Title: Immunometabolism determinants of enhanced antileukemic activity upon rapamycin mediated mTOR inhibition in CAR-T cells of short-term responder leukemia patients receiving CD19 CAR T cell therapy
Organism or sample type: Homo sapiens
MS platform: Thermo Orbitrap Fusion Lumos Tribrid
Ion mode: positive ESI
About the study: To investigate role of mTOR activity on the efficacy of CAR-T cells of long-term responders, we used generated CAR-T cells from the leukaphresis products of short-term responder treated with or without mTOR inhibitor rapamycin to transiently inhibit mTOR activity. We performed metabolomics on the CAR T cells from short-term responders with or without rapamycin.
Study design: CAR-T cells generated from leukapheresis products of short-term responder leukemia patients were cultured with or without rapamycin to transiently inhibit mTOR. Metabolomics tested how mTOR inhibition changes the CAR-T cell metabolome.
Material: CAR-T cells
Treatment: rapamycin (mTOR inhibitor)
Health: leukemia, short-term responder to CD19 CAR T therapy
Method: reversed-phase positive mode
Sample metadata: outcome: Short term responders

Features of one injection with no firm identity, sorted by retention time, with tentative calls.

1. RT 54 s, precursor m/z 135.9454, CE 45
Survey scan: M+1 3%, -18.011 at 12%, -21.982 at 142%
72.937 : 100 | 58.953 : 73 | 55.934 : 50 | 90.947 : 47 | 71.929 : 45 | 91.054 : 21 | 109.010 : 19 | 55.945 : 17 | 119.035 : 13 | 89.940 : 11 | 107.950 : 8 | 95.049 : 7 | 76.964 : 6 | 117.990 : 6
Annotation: Reads as inorganic or metal-containing ion.

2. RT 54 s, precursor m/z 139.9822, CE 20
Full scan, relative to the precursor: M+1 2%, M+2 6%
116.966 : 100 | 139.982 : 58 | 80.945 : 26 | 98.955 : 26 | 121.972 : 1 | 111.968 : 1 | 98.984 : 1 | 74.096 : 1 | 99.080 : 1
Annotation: Reads as inorganic or metal-containing ion.

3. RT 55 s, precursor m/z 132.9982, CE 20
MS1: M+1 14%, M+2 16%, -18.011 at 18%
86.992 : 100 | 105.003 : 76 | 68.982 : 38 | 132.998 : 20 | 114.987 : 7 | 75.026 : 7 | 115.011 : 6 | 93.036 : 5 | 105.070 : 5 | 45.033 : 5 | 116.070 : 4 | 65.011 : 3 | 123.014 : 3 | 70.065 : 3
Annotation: Reads as magnesium adduct ion (MgC2H5O5+).

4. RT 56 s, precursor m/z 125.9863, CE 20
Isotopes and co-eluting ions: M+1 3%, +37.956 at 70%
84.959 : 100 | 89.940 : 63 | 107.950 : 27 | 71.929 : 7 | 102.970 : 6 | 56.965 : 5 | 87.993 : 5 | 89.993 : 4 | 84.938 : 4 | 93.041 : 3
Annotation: Reads as inorganic or metal-containing ion.

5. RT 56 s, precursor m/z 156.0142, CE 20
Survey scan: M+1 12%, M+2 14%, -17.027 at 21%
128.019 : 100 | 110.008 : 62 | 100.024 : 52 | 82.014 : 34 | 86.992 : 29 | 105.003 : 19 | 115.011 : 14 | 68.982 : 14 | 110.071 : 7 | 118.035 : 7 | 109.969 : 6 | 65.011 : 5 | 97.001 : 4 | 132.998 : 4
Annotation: Reads as magnesium adduct ion (MgC4H6NO4+).

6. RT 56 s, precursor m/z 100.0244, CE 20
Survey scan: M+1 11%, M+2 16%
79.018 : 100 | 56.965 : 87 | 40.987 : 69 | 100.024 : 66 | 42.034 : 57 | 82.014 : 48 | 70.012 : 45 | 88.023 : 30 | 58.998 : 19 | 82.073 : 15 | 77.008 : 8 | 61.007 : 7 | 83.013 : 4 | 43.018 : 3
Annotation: Losses from the precursor: H2O to 82.014. Formula: undetermined. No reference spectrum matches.

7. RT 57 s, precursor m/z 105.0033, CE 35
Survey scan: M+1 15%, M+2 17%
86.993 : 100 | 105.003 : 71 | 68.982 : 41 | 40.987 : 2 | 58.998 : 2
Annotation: Reads as magnesium adduct ion (MgCH5O4+).

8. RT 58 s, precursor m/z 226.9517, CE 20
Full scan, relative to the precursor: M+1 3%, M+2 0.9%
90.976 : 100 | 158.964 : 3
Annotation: Reads as salt cluster ion (C3H3O6Na4+).

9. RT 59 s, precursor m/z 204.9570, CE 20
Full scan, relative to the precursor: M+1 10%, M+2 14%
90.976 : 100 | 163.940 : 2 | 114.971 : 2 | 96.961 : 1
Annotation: Reads as inorganic or metal-containing ion.

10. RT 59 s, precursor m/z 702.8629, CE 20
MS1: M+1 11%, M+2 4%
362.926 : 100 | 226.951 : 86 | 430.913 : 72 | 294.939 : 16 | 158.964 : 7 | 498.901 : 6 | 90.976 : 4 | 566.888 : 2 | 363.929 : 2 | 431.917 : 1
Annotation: Reads as salt cluster ion (C10H10O20Na11+).

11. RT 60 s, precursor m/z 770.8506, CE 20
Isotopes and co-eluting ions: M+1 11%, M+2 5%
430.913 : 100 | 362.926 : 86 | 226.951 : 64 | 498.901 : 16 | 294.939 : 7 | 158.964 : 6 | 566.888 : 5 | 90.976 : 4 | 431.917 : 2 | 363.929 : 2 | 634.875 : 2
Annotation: Reads as salt cluster ion (C11H7O18F6Na10+).

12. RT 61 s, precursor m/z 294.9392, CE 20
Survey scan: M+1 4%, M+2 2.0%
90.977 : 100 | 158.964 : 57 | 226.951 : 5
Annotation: Reads as inorganic or metal-containing ion.

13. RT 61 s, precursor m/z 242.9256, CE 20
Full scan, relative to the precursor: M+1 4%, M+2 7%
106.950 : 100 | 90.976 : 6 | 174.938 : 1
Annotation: Reads as salt cluster ion (C3H3O6Na3K+).

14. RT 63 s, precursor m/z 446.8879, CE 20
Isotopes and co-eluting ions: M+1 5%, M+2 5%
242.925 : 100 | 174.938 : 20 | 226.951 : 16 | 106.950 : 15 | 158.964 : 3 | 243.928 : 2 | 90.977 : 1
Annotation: Reads as inorganic or metal-containing ion.

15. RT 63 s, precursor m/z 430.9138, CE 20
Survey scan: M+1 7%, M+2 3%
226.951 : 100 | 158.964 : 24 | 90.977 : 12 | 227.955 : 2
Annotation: Reads as inorganic or metal-containing ion.
